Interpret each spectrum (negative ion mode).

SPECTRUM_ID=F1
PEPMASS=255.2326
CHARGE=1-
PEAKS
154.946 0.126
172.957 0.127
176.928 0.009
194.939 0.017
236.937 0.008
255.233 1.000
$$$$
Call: Tentative composition C16H31O2-. tR 923 s. Energy setting: 30.

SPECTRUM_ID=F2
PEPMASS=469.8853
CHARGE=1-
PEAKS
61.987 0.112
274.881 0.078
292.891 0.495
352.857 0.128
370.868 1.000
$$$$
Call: Likely inorganic or metal-containing ion. tR 924 s. Energy setting: 30.

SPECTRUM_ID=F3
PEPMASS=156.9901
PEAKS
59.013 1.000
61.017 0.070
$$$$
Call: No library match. Formula: undetermined. Losses from the precursor: H3PO4 to 59.013. The spectrum may be mixed. tR 925 s. Energy setting: 30.

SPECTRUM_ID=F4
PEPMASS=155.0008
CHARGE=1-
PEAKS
59.013 1.000 C2H3O2- (CH4O3S lost)
136.936 0.046
$$$$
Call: Tentative composition C3H7O5S-. Another ion of the same compound would help confirm this. tR 922 s. Energy setting: 30.

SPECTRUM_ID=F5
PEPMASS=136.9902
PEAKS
76.969 0.074 CHO2S- (C2H4O2 lost)
94.980 1.000 CH3O3S- (C2H2O lost)
134.013 0.033
$$$$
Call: Likely formula C3H6O4S ([M-H]-, ion C3H5O4S-). This scan alone may not settle the call. tR 921 s. Energy setting: 30.

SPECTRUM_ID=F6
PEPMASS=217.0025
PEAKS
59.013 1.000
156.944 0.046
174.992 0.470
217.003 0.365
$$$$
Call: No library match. Candidate ion formulas, none certain: C4H11O6P2- (85% of fragment height). Losses from the precursor: C2H2O to 174.992. tR 920 s. Energy setting: 30.

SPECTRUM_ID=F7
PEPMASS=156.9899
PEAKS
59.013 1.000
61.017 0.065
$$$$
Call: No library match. Formula: undetermined. Losses from the precursor: H3PO4 to 59.013. The spectrum may be mixed. tR 921 s. Energy setting: 30.

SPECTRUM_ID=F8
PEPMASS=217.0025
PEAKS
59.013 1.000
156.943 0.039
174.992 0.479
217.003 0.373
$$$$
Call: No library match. Candidate ion formulas, none certain: C4H11O6P2- (77% of fragment height). If right, neutral C4H12O6P2, [M-H]-. Assuming C4H11O6P2-: fragment formulas: 174.992 C2H9O5P2-, 59.013 C2H3O2-. Losses from the precursor: C2H2O to 174.992. tR 924 s. Energy setting: 30.

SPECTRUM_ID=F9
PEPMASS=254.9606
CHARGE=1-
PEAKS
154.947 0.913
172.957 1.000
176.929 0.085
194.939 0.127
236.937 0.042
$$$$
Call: Likely inorganic or metal-containing ion. The spectrum may be mixed. tR 921 s. Energy setting: 30.

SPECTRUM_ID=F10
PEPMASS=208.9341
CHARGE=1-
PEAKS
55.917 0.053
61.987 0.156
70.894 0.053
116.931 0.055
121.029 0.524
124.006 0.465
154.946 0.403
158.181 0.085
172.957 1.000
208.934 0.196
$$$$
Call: Likely metal adduct ion. tR 923 s. Energy setting: 30.

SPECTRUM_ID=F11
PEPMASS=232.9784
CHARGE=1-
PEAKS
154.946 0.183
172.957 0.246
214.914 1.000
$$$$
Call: Likely inorganic or metal-containing ion. The spectrum may be mixed. tR 922 s. Energy setting: 30.

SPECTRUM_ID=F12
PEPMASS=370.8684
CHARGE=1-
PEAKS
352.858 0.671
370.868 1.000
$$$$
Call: Likely inorganic or metal-containing ion. tR 921 s. Energy setting: 30.

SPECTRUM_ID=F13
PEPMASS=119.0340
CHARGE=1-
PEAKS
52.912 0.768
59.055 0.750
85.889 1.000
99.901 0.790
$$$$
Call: Tentative composition C4H7O4-. Another ion of the same compound would help confirm this. Much of the strong signal is not assigned to this ion. tR 925 s. Energy setting: 30.

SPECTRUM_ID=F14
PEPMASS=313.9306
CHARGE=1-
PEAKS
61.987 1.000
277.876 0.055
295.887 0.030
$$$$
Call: Likely inorganic or metal-containing ion. tR 922 s. Energy setting: 30.

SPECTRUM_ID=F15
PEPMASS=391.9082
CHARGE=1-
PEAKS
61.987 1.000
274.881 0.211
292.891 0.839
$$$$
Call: Likely inorganic or metal-containing ion. tR 923 s. Energy setting: 30.

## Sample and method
Species: Mus musculus
Acquired on: Thermo Q Exactive HF-X Orbitrap
Run details: material: Liver; genotype: wild type; method: HILIC negative mode; extract: acetonitrile/methanol/water 4/4/2; treatment: fed (control); chromatography: HILIC; Merck ZIC-HILIC (2.1x100 mm, 3.5 μm)
Data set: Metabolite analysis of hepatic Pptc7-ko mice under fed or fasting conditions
